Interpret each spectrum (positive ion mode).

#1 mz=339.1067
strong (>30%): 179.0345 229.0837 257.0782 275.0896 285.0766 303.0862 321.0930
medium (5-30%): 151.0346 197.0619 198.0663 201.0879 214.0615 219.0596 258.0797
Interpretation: C16H19O8+; most likely C16H18O8 as [M+H]+. No structure assigned. Estimated probability 0.80. Retention time: 3.1 min.
Ranked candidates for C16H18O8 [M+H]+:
- Auxarthrol D, COc1cc(O)c2c(c1)C(=O)C1CC(C)(O)C(O)C(O)C1(O)C2=O, p=15%
- Auxarthrol H, COc1cc(O)c2c(c1)C(O)C13CC(C)(O)C(O)C(O)C1(O3)C2=O, p=11%
- not listed, p=74%

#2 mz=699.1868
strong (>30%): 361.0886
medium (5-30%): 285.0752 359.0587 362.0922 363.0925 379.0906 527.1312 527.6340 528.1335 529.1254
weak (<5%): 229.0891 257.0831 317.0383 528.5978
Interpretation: Candidate ion formulas, none certain: C32H36NaO16+ (86% of fragment height). Retention time: 3.2 min.

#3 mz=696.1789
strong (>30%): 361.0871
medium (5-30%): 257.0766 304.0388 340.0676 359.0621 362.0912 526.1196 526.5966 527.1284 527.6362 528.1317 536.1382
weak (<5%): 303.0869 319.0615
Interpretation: Candidate ion formulas, none certain: C23H38NO23+ (85% of fragment height). Retention time: 3.2 min.

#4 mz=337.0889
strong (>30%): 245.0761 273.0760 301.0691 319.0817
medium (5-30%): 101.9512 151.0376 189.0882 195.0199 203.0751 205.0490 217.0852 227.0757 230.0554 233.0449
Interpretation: Main product ions: 319.0817 C16H15O7+, 301.0691 C16H13O6+. C16H17O8+; most likely C16H16O8 as [M+H]+. No structure assigned. Estimated probability 0.78. Retention time: 3.5 min.
Ranked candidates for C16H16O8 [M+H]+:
- Altersolanol A, COc1cc(O)c2c(c1)C(=O)C1=C(C2=O)C(O)C(O)C(C)(O)C1O, p=11%
- Bostrycin, COc1cc(O)c2c(c1O)C(=O)C1=C(C2=O)C(O)C(O)C(C)(O)C1, p=3%
- not listed, p=86%

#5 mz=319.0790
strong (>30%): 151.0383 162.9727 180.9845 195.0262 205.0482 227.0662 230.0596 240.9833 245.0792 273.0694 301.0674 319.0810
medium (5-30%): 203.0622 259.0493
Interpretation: Tentative composition C16H15O7+. Much of the strong signal is not assigned to this ion. Retention time: 3.6 min.

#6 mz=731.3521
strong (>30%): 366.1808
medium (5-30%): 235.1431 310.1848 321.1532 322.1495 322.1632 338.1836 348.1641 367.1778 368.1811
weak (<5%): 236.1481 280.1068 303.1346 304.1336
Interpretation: Tentative composition C42H47N6O6+. Estimated probability 0.83. Retention time: 3.7 min.

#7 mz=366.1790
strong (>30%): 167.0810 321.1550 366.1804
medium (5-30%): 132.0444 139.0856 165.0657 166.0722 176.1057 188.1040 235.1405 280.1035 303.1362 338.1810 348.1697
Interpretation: Candidate ion formulas, none certain: C14H29N3O6P+ (85% of fragment height). Precursor loses H2O to 348.1697. Retention time: 3.8 min.

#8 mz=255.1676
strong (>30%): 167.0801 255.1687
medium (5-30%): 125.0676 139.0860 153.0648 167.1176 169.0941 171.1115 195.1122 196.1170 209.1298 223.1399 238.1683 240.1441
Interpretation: Precursor loses CH4O to 223.1399. Retention time: 3.9 min.

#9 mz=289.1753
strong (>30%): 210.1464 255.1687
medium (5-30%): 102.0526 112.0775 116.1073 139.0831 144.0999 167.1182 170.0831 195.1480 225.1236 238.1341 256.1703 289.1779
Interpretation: Candidate ion formulas, none certain: C13H25N2O5+ (54% of fragment height). Retention time: 4.2 min.

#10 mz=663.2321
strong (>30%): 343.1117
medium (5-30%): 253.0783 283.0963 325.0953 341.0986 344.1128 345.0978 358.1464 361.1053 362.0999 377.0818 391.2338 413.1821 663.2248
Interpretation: [2M+Na]+ of C17H20O6; best candidate, uncertain: mycophenolic acid, COc1c(C)c2c(c(O)c1CC=C(C)CCC(=O)O)C(=O)OC2. Another ion of the same compound would help confirm this. Estimated probability 0.64. Retention time: 4.3 min.

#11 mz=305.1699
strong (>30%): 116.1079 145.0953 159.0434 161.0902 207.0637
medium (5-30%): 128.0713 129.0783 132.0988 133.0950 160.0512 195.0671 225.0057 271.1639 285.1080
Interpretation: Fragments with one fitting formula: 161.0902 C6H13N2O3+, 145.0953 C6H13N2O2+. Retention time: 4.3 min.

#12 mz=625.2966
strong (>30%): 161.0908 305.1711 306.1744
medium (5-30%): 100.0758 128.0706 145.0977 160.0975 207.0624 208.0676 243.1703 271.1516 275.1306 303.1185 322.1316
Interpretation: Fragments with one fitting formula: 161.0908 C6H13N2O3+. Retention time: 4.3 min.

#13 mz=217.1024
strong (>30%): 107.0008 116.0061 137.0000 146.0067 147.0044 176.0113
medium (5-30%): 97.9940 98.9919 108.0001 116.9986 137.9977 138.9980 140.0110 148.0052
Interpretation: Unknown. Retention time: 4.8 min.

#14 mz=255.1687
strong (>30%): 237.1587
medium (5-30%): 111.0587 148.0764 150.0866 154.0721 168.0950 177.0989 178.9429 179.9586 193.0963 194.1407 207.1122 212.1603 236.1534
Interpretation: Candidate ion formulas, none certain: C13H23N2O3+ (56% of fragment height). Top candidate: [M+H]+ of C13H22N2O3. Under C13H23N2O3+: fragments: 237.1587 C13H21N2O2+, 207.1122 C11H15N2O2+, 193.0963 C10H13N2O2+. Precursor loses H2O to 237.1587. Retention time: 5.2 min.

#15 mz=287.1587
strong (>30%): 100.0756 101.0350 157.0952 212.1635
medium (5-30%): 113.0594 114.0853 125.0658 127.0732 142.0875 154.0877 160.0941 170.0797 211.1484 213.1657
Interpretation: Fragments with one fitting formula: 154.0877 C8H12NO2+, 142.0875 C7H12NO2+. Retention time: 5.4 min.

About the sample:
Organism listed for the study: Fungi
MS platform: maXis
Study design: A collection of fungal isolates from varied environments profiled by LC-MS on a maXis instrument for the GNPS platform.
Sample: method: maXis
Title: Fungi Collection
Keywords: Fungi
